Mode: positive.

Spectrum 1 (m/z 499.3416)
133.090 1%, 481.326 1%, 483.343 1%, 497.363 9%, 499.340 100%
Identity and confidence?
Ion formula probably C29H48NaO5+. This scan alone may not settle the call. Observed at 477 s.

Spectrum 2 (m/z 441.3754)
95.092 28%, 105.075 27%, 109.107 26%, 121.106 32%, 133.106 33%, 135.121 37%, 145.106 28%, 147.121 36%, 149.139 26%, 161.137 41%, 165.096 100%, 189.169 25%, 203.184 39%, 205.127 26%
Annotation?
Ion formula probably C30H49O2+. Some main peaks are unassigned, so the spectrum may be mixed. Observed at 458 s.

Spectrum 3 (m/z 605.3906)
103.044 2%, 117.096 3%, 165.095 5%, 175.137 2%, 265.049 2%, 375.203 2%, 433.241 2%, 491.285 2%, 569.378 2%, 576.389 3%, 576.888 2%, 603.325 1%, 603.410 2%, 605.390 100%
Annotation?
Formula: undetermined. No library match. Observed at 462 s.

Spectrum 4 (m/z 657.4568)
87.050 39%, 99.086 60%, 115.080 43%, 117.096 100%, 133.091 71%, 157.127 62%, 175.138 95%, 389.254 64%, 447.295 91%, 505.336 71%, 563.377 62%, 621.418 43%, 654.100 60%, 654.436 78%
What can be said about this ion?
Ion formula probably C34H66NaO10+. The call may need more than this one scan. Some main peaks are unassigned, so the spectrum may be mixed. Observed at 570 s.

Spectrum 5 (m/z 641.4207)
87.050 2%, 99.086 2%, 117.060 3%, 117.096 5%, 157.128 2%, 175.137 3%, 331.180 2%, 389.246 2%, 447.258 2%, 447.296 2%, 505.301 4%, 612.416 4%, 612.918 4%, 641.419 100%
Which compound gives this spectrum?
Formula: undetermined. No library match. Observed at 486 s.

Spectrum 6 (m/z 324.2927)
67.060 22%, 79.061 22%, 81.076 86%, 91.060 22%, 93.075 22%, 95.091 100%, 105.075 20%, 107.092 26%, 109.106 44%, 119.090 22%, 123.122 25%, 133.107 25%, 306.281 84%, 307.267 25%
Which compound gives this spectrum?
Composition C20H38NO2+; not identified further. This scan alone may not settle the call. Some main peaks are unassigned, so the spectrum may be mixed. Observed at 436 s.

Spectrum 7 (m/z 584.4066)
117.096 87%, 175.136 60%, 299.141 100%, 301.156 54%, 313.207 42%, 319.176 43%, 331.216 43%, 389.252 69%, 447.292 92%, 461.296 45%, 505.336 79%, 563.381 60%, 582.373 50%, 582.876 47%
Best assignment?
Ion formula probably C28H58NO11+. The call may need more than this one scan. Observed at 543 s.

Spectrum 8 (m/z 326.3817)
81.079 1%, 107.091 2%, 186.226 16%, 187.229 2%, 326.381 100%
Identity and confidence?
Composition C22H48N+; not identified further. This scan alone may not settle the call. Observed at 453 s.

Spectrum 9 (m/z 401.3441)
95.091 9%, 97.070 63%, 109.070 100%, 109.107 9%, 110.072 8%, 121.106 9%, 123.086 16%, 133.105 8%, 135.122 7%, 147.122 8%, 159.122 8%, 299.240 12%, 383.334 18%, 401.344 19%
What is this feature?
C27H45O2+; most likely C27H44O2 as [M+H]+. No structure assigned. Some main peaks are unassigned, so the spectrum may be mixed. Observed at 485 s.

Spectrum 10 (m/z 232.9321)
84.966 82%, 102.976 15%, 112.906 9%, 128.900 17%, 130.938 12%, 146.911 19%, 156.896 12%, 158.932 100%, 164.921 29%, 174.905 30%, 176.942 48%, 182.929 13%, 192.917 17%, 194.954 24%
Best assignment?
Reads as inorganic or metal-containing ion. (p = 0.80). Observed at 748 s.

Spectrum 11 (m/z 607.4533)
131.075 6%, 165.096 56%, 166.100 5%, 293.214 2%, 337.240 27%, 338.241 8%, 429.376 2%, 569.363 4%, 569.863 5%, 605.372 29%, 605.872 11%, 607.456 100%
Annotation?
Ion formula probably C34H64NaO7+. This scan alone may not settle the call. Observed at 449 s.

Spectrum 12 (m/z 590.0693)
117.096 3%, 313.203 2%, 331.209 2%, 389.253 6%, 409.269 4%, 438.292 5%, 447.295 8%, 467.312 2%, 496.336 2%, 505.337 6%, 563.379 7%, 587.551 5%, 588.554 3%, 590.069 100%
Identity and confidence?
Reads as inorganic or metal-containing ion. This scan alone may not settle the call. (p = 0.77). Observed at 601 s.

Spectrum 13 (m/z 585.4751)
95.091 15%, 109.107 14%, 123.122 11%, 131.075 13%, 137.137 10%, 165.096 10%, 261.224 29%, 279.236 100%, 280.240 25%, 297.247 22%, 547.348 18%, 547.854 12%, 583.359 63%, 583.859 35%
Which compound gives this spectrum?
Ion formula probably C34H65O7+. This scan alone may not settle the call. Observed at 448 s.

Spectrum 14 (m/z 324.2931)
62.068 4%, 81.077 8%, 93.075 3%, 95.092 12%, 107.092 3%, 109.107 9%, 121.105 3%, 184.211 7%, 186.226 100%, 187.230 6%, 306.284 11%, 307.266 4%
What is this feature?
Composition C20H38NO2+; not identified further. Some main peaks are unassigned, so the spectrum may be mixed. Observed at 443 s.

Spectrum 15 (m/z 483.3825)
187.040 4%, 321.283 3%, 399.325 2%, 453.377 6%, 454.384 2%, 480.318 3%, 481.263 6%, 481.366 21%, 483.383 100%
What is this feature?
Ion formula probably C30H52NaO3+. This scan alone may not settle the call. Observed at 482 s.

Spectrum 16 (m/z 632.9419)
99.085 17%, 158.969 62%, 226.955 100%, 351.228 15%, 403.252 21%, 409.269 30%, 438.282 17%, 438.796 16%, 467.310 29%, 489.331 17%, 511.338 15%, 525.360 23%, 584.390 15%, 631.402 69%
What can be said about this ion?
Reads as inorganic or metal-containing ion. This scan alone may not settle the call. (p = 0.61). Observed at 710 s.

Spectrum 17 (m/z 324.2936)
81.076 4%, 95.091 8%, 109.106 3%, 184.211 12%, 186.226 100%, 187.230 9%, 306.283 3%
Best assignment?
Composition C20H38NO2+; not identified further. Some main peaks are unassigned, so the spectrum may be mixed. Observed at 446 s.

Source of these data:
Source: Mus musculus
MS platform: impact
Time: day 14 post-infection
Infection phase: post
Extract: 50% methanol
Material: feces
Treatment: uninfected control
Latitude and longitude as deposited: 32.84 N, 117.26 W
Health: healthy
Method: LC-MS C18 positive ESI, maXis Impact
Keywords: Chagas, fecal, Trypanosoma cruzi
Repository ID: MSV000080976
